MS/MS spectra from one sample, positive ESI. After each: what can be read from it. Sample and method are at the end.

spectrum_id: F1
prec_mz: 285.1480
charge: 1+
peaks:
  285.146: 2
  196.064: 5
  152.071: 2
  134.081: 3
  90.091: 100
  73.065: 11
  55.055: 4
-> Tentative formulas, best first: C10H25N2O5S+ 0.90. The first would be C10H24N2O5S as [M+H]+. Under C10H25N2O5S+: fragment formulas: 196.064 C6H14NO4S+, 90.091 C4H12NO+, 73.065 C4H9O+. RT 6.6 min. Collision energy 30.

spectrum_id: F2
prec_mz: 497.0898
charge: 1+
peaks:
  417.132: 10  # C17H25N2O8S+ loss of SO3
  255.111: 2
  255.104: 2
  255.080: 100  # C11H15N2O3S+
  255.049: 1
  237.069: 9  # C11H13N2O2S+
  205.097: 3
  177.102: 2
  145.049: 1
  132.048: 35  # C5H10NOS+
  124.039: 79  # C6H6NO2+
  114.037: 9  # C5H8NS+
  106.029: 10  # C6H4NO+
  98.060: 3
  97.028: 3
  85.028: 6  # C4H5O2+
  60.056: 3
  55.054: 1
-> Likely formula C17H24N2O11S2 ([M+H]+, ion C17H25N2O11S2+). Estimated probability 0.80. RT 6.2 min. Collision energy 30.
Possible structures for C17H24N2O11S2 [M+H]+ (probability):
  O=C(OCCCCC(=NOS(=O)(=O)O)SC1OC(CO)C(O)C(O)C1O)c1cccnc1 (in silico) (0.22)
  not listed (0.78)

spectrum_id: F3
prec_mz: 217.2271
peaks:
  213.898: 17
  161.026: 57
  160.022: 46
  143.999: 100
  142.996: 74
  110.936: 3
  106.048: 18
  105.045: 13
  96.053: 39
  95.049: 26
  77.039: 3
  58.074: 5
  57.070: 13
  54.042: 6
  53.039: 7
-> Low-mass fragments fit 57.070 C4H9+. RT 6.3 min. Collision energy 30.

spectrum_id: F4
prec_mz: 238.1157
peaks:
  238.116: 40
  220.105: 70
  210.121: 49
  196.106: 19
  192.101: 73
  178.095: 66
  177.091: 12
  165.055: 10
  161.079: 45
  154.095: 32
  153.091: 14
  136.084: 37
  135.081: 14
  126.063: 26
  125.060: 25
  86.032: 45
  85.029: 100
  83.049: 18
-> The ion is C13H17O4+. What was isolated is the M+1 isotope of that ion. RT 6.1 min. Collision energy 30.

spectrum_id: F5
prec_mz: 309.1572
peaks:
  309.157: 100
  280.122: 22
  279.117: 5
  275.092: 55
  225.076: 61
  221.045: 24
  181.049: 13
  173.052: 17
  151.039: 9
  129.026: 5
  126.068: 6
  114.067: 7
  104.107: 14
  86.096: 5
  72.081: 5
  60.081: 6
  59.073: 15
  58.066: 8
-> Reads as multiply charged ion. This ion alone may not settle the call. Estimated probability 0.90. RT 6.5 min. Collision energy 30.

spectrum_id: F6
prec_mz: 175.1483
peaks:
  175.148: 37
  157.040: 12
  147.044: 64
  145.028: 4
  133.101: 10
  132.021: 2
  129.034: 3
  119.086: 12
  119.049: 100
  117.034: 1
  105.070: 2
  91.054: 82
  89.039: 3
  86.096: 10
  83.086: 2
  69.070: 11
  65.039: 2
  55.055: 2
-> Low-mass fragments fit 133.101 C10H13+, 119.086 C9H11+, 91.054 C7H7+, 69.070 C5H9+. The spectrum may be mixed. RT 6.0 min. Collision energy 30.

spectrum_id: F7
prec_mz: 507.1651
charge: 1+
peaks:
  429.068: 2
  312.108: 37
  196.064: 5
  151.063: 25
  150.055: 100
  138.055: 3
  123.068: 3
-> Tentative formulas, best first: C20H31N2O11S+ 0.59. Under C20H31N2O11S+: fragment formulas: 312.108 C14H18NO7+, 196.064 C6H14NO4S+, 150.055 C8H8NO2+. RT 6.3 min. Collision energy 30.

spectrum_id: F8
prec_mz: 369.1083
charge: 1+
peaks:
  213.432: 1
  207.065: 2
  144.044: 100  # C9H6NO+
-> Tentative composition C19H17N2O6+. Estimated probability 0.60. RT 6.6 min. Collision energy 30.

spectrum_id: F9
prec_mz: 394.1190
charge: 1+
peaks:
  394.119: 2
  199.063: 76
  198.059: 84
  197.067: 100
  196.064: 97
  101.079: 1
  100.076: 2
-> No confident match or formula. RT 6.3 min. Collision energy 30.

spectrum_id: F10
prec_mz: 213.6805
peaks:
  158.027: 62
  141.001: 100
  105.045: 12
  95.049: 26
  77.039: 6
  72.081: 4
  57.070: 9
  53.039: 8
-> Not annotated. The spectrum may be mixed. RT 6.3 min. Collision energy 30.

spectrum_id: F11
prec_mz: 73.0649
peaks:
  73.065: 24  # precursor
  55.055: 100  # C4H7+ loss of H2O
  53.039: 4
-> Likely formula C4H8O ([M+H]+, ion C4H9O+). Likely class: Organooxygen compounds. Estimated probability 0.95. RT 6.6 min. Collision energy 30.
Possible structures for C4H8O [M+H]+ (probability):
  Butanone, CCC(C)=O (0.29)
  2-methylpropanal, CC(C)C=O (0.11)
  not listed (0.60)

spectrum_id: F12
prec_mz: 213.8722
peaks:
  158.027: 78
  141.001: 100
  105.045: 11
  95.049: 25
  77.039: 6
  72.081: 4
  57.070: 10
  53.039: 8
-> Unknown. The spectrum may be mixed. RT 6.3 min. Collision energy 30.

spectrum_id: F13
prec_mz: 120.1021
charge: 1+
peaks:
  120.102: 51  # precursor
  102.092: 100  # C5H12NO+ loss of H2O
  84.081: 50  # C5H10N+ loss of 2 H2O
  74.060: 2
  68.041: 2
  67.054: 2
  59.049: 4
  58.065: 13  # C3H8N+ loss of C2H6O2
  56.050: 8  # C3H6N+ loss of C2H8O2
-> [M+H]+ of C5H13NO2, probably 1-(2-hydroxyethylamino)propan-2-ol, CC(O)CNCCO. Likely class: Organonitrogen compounds. Estimated probability 0.75. RT 6.2 min. Collision energy 30.
Possible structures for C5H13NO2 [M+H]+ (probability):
  1-(2-hydroxyethylamino)propan-2-ol, CC(O)CNCCO (0.75)
  not listed (0.25)

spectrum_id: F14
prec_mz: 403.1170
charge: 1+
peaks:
  359.169: 1
  241.064: 28  # C10H13N2O3S+
  196.064: 2
  145.050: 2
  127.039: 2
  124.039: 100  # C6H6NO2+
  118.032: 30  # C4H8NOS+
  106.029: 4
  97.028: 3
  85.028: 7  # C4H5O2+
  69.034: 2
-> Tentative composition C16H23N2O8S+. This ion alone may not settle the call. Estimated probability 0.77. RT 6.4 min. Collision energy 30.

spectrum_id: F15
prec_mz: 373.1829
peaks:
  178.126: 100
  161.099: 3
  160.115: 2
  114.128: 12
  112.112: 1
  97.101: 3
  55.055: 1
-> Tentative formulas, best first: C17H30ClN4OS+ 0.16. Low-mass fragments fit 114.128 C7H16N+. RT 6.3 min. Collision energy 30.

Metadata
Sample origin: Arabidopsis thaliana
MS platform: Thermo Q Exactive HF hybrid Orbitrap
Material: plant tissue
Method: HILIC amide, positive mode
Project: Arabidopsis Nit1 knockout metabolomics
Repository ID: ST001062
